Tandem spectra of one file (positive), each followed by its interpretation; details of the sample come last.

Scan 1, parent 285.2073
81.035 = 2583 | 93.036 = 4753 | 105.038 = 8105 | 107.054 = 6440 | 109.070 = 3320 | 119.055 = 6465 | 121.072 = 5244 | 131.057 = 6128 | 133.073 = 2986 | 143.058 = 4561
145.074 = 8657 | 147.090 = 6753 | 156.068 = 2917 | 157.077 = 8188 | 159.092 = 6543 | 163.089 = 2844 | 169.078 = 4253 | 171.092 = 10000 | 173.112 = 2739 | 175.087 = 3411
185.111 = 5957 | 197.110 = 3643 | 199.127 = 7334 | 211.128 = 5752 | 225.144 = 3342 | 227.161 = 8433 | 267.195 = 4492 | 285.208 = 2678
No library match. No confident formula. Precursor loses H2O to 267.195. RT 201 s.

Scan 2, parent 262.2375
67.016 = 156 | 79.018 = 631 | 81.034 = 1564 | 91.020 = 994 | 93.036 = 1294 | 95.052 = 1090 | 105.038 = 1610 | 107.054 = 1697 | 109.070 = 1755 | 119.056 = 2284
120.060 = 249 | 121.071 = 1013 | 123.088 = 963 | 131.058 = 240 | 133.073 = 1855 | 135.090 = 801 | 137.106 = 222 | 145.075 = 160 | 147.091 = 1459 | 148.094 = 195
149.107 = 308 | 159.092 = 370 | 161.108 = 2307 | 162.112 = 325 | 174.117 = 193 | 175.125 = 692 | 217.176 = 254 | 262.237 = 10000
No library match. No confident formula. RT 202 s.

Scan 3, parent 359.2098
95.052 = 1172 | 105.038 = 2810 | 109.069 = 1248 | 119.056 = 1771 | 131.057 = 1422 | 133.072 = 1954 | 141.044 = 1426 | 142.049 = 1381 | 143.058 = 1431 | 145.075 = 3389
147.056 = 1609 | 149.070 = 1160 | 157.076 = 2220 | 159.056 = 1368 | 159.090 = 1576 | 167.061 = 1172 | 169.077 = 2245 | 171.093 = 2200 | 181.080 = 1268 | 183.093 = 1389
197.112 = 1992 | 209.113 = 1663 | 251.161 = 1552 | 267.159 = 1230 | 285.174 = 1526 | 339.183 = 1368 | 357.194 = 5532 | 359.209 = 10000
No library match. No confident formula. By mass alone: 167.061 C11H7N2+, 157.076 C10H9N2+. RT 204 s.

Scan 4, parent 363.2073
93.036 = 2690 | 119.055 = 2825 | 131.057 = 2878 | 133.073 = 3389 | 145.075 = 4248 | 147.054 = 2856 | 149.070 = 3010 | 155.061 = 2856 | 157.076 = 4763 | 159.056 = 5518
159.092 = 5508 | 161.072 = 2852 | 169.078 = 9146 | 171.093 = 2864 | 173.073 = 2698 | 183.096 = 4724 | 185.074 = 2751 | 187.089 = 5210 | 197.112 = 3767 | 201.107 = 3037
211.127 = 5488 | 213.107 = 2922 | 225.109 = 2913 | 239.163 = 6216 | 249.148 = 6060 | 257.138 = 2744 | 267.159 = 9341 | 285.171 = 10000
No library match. No confident formula. By mass alone: 157.076 C10H9N2+, 155.061 C10H7N2+. RT 206 s.

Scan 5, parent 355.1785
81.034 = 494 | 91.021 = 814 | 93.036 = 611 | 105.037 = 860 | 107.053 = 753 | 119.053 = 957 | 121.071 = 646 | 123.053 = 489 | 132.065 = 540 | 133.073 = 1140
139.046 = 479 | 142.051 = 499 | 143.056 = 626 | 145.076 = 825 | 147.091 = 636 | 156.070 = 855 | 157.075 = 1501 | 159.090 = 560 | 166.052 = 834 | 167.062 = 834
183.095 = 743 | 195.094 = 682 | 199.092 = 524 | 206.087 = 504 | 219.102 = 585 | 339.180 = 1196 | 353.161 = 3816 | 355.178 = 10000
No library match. No confident formula. By mass alone: 145.076 C9H9N2+, 132.065 C5H10NO3+. RT 212 s.

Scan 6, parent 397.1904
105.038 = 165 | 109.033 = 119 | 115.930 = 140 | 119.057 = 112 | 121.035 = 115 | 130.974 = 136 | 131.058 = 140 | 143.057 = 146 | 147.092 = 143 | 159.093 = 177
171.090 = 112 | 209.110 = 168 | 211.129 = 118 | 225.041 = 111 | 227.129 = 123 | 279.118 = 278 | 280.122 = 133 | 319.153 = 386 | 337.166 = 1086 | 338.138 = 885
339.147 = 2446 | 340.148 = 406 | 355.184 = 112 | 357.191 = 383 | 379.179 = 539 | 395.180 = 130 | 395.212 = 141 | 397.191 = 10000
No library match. No confident formula. Precursor loses H2O to 379.179. RT 215 s.

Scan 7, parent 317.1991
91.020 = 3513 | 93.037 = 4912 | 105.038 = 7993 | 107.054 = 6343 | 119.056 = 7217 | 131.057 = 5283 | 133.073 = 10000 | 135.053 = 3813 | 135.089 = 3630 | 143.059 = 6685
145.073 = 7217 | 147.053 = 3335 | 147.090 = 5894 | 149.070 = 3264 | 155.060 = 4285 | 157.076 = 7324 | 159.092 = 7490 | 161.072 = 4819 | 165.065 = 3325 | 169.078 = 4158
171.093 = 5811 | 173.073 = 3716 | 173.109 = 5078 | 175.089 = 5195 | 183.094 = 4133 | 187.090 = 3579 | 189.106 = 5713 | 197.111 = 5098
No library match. No confident formula. By mass alone: 157.076 C10H9N2+. RT 216 s.

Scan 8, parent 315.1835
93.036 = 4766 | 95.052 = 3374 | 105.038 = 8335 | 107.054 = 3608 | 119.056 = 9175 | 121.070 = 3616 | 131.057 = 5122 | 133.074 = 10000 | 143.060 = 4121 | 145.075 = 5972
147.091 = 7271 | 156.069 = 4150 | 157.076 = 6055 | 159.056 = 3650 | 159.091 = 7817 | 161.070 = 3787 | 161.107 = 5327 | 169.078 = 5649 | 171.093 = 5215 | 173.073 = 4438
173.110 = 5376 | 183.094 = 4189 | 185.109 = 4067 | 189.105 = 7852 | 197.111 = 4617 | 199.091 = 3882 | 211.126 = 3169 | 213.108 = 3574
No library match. No confident formula. By mass alone: 161.107 C10H13N2+, 157.076 C10H9N2+. RT 217 s.

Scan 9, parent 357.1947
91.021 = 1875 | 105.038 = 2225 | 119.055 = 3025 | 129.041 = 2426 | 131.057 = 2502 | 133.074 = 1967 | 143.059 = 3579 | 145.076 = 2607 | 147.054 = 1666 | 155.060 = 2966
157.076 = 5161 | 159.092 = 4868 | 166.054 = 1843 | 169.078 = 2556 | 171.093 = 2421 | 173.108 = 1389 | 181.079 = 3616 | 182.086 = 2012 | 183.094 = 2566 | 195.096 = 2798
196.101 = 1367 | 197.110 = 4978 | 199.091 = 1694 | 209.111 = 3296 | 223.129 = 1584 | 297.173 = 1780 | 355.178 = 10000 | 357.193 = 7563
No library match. No confident formula. Precursor loses C2H4O2 to 297.173. By mass alone: 157.076 C10H9N2+, 145.076 C9H9N2+. RT 223 s.

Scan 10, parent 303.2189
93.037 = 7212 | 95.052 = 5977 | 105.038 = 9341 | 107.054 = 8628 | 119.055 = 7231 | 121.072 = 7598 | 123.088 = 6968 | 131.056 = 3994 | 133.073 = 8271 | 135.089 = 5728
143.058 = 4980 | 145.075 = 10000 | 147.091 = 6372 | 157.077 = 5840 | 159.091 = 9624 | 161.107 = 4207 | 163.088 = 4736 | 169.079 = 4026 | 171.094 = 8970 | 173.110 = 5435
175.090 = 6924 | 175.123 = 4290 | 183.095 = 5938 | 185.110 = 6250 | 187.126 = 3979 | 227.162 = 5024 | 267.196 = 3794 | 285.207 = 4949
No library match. No confident formula. Precursor loses H2O to 285.207, 2 H2O to 267.196. By mass alone: 161.107 C10H13N2+. RT 227 s.

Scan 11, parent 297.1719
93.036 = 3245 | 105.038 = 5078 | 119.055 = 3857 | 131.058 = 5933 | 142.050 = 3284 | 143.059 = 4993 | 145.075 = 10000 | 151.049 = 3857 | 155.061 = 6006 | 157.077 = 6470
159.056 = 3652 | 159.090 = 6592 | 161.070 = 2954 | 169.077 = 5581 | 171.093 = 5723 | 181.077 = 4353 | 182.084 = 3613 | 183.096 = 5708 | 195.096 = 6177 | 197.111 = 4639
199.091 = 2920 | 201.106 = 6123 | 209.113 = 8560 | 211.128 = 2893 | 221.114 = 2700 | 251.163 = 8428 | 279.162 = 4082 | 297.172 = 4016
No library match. No confident formula. Precursor loses H2O to 279.162. RT 229 s.

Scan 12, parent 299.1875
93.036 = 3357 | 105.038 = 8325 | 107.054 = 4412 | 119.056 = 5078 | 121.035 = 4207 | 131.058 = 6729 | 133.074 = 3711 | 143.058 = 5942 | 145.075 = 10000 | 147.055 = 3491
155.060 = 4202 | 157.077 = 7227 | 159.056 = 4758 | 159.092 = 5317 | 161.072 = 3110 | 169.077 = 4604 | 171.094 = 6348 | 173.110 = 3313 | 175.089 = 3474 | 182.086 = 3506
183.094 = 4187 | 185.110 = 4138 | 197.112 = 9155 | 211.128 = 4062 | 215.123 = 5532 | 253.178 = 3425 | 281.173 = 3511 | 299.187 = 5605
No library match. No confident formula. By mass alone: 157.077 C10H9N2+. RT 234 s.

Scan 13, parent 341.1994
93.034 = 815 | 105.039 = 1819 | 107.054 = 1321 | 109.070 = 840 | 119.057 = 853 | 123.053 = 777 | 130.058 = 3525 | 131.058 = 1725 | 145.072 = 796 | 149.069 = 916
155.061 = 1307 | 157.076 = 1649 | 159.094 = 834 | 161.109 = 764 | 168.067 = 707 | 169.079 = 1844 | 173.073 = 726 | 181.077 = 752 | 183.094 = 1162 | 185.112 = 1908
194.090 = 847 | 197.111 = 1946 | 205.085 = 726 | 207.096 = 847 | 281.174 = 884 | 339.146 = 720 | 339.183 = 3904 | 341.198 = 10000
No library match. No confident formula. By mass alone: 157.076 C10H9N2+, 155.061 C10H7N2+, 93.034 C6H5O+. RT 239 s.

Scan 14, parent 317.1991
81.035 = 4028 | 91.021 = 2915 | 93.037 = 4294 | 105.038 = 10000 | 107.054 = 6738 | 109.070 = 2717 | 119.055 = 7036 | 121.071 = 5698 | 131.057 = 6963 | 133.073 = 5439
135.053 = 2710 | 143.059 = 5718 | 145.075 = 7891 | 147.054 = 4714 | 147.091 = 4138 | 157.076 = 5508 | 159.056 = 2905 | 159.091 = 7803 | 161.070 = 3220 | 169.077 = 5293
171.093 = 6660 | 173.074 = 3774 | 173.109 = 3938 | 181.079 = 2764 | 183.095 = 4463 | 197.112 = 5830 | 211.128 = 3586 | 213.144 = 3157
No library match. No confident formula. By mass alone: 157.076 C10H9N2+, 145.075 C9H9N2+. RT 239 s.

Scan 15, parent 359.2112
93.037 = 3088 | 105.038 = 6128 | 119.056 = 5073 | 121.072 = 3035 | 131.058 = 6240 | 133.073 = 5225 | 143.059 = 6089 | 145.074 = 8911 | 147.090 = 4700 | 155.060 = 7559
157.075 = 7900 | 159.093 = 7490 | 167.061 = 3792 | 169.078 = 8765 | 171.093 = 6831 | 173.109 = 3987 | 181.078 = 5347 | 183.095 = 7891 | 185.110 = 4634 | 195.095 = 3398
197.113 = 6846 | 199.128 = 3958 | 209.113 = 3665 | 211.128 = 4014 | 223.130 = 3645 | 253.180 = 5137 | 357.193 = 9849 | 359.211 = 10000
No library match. No confident formula. By mass alone: 167.061 C11H7N2+. RT 241 s.

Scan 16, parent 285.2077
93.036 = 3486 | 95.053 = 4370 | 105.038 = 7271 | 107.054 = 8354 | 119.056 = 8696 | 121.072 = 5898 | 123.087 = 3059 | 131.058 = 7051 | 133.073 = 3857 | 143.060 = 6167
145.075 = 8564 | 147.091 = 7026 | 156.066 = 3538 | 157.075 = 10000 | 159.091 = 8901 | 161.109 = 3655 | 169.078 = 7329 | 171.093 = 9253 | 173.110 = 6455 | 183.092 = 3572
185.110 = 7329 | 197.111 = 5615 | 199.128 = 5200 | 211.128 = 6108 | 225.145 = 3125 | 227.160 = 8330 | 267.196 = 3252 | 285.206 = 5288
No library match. No confident formula. Precursor loses H2O to 267.196. By mass alone: 157.075 C10H9N2+, 143.060 C9H7N2+. RT 242 s.

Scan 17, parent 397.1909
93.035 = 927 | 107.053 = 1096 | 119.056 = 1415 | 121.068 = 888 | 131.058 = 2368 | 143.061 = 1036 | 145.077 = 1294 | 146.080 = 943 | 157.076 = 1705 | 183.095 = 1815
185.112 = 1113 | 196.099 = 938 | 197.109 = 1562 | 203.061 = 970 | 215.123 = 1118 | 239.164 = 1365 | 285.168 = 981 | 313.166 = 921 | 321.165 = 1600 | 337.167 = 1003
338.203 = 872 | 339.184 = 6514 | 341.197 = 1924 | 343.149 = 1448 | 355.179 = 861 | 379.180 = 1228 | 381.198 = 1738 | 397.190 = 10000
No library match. No confident formula. Precursor loses H2O to 379.180, C2H2O to 355.179. By mass alone: 157.076 C10H9N2+, 143.061 C9H7N2+. RT 250 s.

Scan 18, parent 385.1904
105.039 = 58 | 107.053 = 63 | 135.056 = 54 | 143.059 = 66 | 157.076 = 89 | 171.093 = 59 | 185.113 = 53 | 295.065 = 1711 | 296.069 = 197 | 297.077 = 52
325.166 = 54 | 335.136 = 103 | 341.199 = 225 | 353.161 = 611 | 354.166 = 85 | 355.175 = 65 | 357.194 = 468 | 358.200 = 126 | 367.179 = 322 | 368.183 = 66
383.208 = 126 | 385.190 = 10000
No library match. No confident formula. Precursor loses H2O to 367.179, CO to 357.194, CO2 to 341.199. By mass alone: 157.076 C10H9N2+. RT 254 s.

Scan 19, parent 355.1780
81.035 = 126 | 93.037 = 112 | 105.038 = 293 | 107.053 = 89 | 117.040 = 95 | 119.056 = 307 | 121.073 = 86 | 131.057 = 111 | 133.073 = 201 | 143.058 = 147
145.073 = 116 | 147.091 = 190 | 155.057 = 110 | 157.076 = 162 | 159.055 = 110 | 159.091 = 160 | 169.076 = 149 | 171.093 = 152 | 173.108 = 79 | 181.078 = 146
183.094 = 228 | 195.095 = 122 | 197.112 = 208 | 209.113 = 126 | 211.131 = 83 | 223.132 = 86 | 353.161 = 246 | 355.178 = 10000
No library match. No confident formula. By mass alone: 157.076 C10H9N2+. RT 260 s.

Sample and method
Organism: Sarcophyton glaucum
MS platform: maXis
Run details: setting: Wonder Channel; material: soft coral crude extract; extract: dichloromethane-methanol (1:1); strain: S. glaucum clade F; latitude and longitude as deposited: 7.18 N, 134.36 E; method: C18 reverse phase, ESI positive, maXis
Dataset: Sarcophyton coral samples from Palau
Keywords: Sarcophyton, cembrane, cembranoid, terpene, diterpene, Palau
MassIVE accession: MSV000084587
